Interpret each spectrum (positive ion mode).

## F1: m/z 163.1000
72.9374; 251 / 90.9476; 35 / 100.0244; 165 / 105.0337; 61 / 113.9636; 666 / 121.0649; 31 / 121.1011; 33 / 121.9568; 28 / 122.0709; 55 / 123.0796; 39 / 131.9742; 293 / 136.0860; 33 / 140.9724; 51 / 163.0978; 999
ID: Fragments with one fitting formula: 121.1011 C9H13+. No confident formula. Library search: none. Observed at 439 s.

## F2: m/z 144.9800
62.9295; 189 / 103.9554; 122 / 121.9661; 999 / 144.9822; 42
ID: Likely inorganic or metal-containing ion. A better scan would help confirm this. (p = 0.78). Observed at 445 s.

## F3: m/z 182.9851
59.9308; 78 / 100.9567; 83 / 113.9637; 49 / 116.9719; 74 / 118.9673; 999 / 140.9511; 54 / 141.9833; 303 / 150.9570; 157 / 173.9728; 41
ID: Likely inorganic or metal-containing ion. (p = 0.80). Observed at 451 s.

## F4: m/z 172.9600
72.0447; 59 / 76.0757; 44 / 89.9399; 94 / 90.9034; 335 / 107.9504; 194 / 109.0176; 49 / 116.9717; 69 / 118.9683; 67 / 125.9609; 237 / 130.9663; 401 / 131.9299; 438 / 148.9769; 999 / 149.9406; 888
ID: Likely inorganic or metal-containing ion. (p = 0.80). Observed at 454 s.

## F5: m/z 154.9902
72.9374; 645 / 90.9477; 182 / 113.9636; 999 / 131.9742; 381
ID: Likely inorganic or metal-containing ion. (p = 0.80). Observed at 456 s.

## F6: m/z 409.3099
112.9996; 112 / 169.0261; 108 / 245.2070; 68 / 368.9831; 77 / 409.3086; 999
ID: Best ion formula, uncertain: C28H41O2+. A better scan would help confirm this. Observed at 457 s.

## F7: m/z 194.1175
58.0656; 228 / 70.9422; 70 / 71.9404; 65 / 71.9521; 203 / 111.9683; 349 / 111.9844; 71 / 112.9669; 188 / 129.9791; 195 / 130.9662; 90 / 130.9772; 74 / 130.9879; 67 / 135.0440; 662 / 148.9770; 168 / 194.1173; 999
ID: Likely formula C11H16NO2 ([M]+, ion C11H16NO2+). Observed at 459 s.

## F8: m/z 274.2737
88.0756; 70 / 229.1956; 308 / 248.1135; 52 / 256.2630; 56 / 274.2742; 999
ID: Composition C16H36NO2+; not identified further. Observed at 460 s.

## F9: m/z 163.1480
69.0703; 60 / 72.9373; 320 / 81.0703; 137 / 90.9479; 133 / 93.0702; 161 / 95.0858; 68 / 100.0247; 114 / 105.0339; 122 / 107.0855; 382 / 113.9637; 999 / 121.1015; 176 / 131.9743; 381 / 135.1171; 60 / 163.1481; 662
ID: Composition C12H19+; not identified further. A better scan would help confirm this. Observed at 461 s.

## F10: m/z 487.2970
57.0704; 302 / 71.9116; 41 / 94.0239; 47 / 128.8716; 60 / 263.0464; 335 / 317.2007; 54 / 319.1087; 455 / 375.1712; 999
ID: [M+H]+ of C29H43O4P; best candidate, uncertain: CC(C)(C)c1cc2c(c(C(C)(C)C)c1)OP(=O)(O)Oc1c(cc(C(C)(C)C)cc1C(C)(C)C)C2. (p = 0.52). Observed at 464 s.
Structure candidates for C29H43O4P [M+H]+, most likely first: CC(C)(C)c1cc2c(c(C(C)(C)C)c1)OP(=O)(O)Oc1c(cc(C(C)(C)C)cc1C(C)(C)C)C2: 52%; CC(C)(C)c1ccc2c(C(C)(C)C)c1Cc1c(C(C)(C)C)ccc(c1C(C)(C)C)OP(=O)(O)O2: 4%; COP1(=O)Oc2c(cc(C(C)(C)C)cc2C(C)(C)C)-c2cc(C(C)(C)C)cc(C(C)(C)C)c2O1: 4%; CC(C)(C)c1cc2c(c(C(C)(C)C)c1)Cc1c(cc(C(C)(C)C)cc1C(C)(C)C)OP(=O)(O)O2: 4%; other: 36%
Peak assignments: 57.0704: C4H9+; 263.0464: C13H12O4P+; 319.1087: C17H20O4P+ (C12H24 lost); 375.1712: C21H28O4P+ (C8H16 lost)

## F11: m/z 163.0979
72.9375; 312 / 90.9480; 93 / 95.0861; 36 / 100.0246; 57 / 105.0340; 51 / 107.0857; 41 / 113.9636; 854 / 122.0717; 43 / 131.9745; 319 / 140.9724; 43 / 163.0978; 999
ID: Best ion formula, uncertain: C8H11N4+. This spectrum alone may not be enough to confirm it. Some main peaks are unassigned, so the spectrum may be mixed. Observed at 465 s.

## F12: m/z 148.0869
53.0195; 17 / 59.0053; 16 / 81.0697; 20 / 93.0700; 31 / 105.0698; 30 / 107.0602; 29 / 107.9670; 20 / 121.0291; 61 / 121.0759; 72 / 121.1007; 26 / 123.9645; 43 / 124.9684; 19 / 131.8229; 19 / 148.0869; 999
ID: Composition C8H10N3+; not identified further. Observed at 466 s.

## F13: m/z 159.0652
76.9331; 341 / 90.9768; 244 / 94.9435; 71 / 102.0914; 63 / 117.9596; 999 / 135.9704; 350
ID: Likely inorganic or metal-containing ion. (p = 0.80). Observed at 466 s.

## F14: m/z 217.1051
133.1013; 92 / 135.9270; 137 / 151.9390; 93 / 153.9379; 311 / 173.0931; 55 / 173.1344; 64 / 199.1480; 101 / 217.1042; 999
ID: Likely inorganic or metal-containing ion. A better scan would help confirm this. (p = 0.78). Observed at 467 s.

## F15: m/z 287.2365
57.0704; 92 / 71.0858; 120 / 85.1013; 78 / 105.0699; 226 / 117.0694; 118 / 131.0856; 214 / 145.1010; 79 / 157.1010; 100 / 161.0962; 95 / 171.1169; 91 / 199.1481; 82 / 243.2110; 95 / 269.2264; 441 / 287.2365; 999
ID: Likely formula C20H32O2 ([M+H-H2O]+, ion C20H31O+). (p = 0.86). Observed at 468 s.
Peak assignments: 57.0704: C4H9+; 71.0858: C5H11+; 85.1013: C6H13+; 105.0699: C8H9+ (C12H22O lost); 117.0694: C9H9+ (C11H22O lost); 131.0856: C10H11+ (C10H20O lost); 145.1010: C11H13+ (C9H18O lost); 157.1010: C12H13+ (C8H18O lost); 161.0962: C11H13O+ (C9H18 lost); 171.1169: C13H15+ (C7H16O lost); 199.1481: C15H19+ (C5H12O lost); 243.2110: C18H27+ (C2H4O lost); 269.2264: C20H29+ (H2O lost); 287.2365: C20H31O+ precursor

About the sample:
Organism: Rattus
Acquired on: Q Exactive
Preparation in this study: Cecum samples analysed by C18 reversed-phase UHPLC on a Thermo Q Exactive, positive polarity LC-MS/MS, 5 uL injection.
Material: cecum
Method: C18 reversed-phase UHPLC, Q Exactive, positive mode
Data set: SEED - Rat Cecum
Keywords: SEED, CMI, rat, cecum
